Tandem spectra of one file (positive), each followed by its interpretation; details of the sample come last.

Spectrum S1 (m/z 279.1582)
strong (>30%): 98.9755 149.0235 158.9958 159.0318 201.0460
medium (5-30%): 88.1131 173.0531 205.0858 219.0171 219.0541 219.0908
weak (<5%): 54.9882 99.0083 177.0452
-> Reads as calcium adduct ion (CaC10H27N2O4+). Estimated probability 0.73. Elutes at 199 s.

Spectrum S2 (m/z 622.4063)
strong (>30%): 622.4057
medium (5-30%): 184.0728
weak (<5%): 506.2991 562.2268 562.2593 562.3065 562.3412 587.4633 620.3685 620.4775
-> Tentatively the lipid PC 23:1;O (C31H60NO9P, [M+H]+). A better scan would help confirm this. Estimated probability 0.68. Elutes at 171 s.
Peaks:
  622.4057 C31H61NO9P+ precursor
  184.0728 C5H15NO4P+

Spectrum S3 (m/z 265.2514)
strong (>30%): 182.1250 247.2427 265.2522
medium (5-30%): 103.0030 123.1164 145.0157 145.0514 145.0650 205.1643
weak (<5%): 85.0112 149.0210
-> Best ion formula, uncertain: C18H33O+. A better scan would help confirm this. Elutes at 177 s.

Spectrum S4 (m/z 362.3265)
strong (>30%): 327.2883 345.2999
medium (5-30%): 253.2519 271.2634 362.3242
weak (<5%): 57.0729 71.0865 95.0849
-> Likely the lipid MG 17:0 (C20H40O4, [M+NH4]+). Estimated probability 0.83. Elutes at 183 s.
Peaks:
  362.3242 C20H44NO4+ precursor
  345.2999 C20H41O4+ (loss of NH3)
  327.2883 C20H39O3+ (loss of H2O + NH3)
  271.2634 C17H35O2+ (loss of C3H9NO2)
  253.2519 C17H33O+
  95.0849 C7H11+

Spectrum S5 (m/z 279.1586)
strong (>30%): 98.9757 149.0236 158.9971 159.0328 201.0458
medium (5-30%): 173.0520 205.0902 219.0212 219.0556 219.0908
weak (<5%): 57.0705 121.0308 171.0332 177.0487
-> Reads as calcium adduct ion (CaC10H27N2O4+). Estimated probability 0.73. Elutes at 188 s.

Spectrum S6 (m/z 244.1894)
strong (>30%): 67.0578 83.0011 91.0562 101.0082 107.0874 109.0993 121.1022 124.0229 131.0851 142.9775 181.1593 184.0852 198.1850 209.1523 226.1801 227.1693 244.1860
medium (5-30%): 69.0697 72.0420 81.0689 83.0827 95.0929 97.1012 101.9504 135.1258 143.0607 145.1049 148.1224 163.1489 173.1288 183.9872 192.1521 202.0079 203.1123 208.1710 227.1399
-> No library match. Candidate ion formulas, none certain: C13H26NO3+, score 0.70. Top candidate: [M+H]+ of C13H25NO3. Under C13H26NO3+: main product ions: 226.1801 C13H24NO2+, 208.1710 C13H22NO+, 198.1850 C12H24NO+, 181.1593 C12H21O+, 163.1489 C12H19+, 131.0851 C10H11+, 121.1022 C9H13+, 97.1012 C7H13+, 69.0697 C5H9+. Neutral losses: H2O to 226.1801, H2O + NH3 to 209.1523, CH2O2 to 198.1850. Elutes at 180 s.

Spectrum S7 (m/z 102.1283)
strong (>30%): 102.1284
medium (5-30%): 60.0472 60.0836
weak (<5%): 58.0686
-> Best ion formula, uncertain: C6H16N+. Elutes at 167 s.

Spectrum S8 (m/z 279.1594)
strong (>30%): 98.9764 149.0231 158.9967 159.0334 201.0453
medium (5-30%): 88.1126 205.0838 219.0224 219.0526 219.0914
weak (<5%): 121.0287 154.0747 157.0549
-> Best ion formula, uncertain: C16H23O4+. May be an in-source fragment. Some main peaks are unassigned, so the spectrum may be mixed. Elutes at 222 s.

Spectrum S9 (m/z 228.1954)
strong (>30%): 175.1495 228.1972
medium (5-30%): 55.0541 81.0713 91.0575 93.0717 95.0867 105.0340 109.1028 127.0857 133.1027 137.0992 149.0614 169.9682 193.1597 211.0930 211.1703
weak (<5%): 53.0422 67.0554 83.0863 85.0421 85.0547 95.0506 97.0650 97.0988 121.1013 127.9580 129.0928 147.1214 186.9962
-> Ion formula C13H26NO2+; adduct and structure open. Elutes at 185 s.

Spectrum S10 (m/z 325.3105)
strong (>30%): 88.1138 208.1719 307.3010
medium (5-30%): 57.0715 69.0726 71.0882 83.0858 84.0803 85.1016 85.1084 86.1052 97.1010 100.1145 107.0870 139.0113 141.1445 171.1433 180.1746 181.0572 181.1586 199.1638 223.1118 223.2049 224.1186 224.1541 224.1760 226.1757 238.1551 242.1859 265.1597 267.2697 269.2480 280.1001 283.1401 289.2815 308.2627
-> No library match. No confident formula. Neutral losses: H2O to 307.3010. Fragments with one fitting formula: 97.1010 C7H13+, 85.1016 C6H13+, 84.0803 C5H10N+, 83.0858 C6H11+. Elutes at 228 s.

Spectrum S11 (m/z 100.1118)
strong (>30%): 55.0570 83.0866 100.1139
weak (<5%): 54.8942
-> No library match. No confident formula. Neutral losses: NH3 to 83.0866. Fragments with one fitting formula: 83.0866 C6H11+. Elutes at 180 s.

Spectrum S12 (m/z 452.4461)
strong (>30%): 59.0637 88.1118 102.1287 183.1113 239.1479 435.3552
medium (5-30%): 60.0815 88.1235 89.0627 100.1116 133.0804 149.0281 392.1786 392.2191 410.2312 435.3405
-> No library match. No confident formula. Fragments with one fitting formula: 102.1287 C6H16N+, 100.1116 C6H14N+, 88.1118 C5H14N+, 60.0815 C3H10N+. Elutes at 259 s.

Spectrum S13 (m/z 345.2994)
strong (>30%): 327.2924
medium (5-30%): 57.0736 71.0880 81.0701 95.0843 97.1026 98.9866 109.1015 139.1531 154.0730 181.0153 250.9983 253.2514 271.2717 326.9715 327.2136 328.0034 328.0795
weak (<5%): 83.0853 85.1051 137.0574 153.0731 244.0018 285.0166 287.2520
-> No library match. No confident formula. Fragments with one fitting formula: 109.1015 C8H13+, 81.0701 C6H9+. Elutes at 181 s.

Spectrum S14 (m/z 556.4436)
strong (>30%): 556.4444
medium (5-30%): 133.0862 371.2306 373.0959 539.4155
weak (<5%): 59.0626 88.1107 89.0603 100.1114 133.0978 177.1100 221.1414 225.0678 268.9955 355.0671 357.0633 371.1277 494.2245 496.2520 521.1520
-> Likely formula C28H58O9 ([M+NH4]+, ion C28H62NO9+). A better scan would help confirm this. Estimated probability 0.87. Elutes at 169 s.
Candidates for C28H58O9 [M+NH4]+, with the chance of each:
  0.44 Octaethylene glycol monododecyl ether, CCCCCCCCCCCCOCCOCCOCCOCCOCCOCCOCCOCCO
  0.03 CCCCCCCCCCC(C)OCCOCCOCCOCCOCCOCCOCCOCCO (in silico)
  0.53 none of these
Peaks:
  556.4444 C28H62NO9+ precursor
  539.4155 C28H59O9+ (loss of NH3)
  371.2306 C16H35O9+
  133.0862 C6H13O3+
  89.0603 C4H9O2+

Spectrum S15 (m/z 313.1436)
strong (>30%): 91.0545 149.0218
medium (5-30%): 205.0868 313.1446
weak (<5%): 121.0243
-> [M+H]+ of C19H20O4; probably Benzyl butyl phthalate, CCCCOC(=O)c1ccccc1C(=O)OCc1ccccc1 or a near isomer. Estimated probability 0.81. Elutes at 165 s.
Candidates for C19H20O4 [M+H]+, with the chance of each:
  0.45 Benzyl butyl phthalate, CCCCOC(=O)c1ccccc1C(=O)OCc1ccccc1
  0.55 none of these
Peaks:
  313.1446 C19H21O4+ precursor
  205.0868 C12H13O3+
  91.0545 C7H7+

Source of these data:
Source: Mus musculus
Study design: Lipidomics of plasma, kidney, sciatic nerve and retina from control (db/m) and diabetic (db/db) mice. The study compares diabetic with control animals within each tissue to look at microvascular complications.
Health: diabetic
Genotype: db/db
Material: plasma
Enos background: +/+
Data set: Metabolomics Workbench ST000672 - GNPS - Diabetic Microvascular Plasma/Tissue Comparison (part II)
Tags: Metabolomics Workbench, ST000672, MS analysis
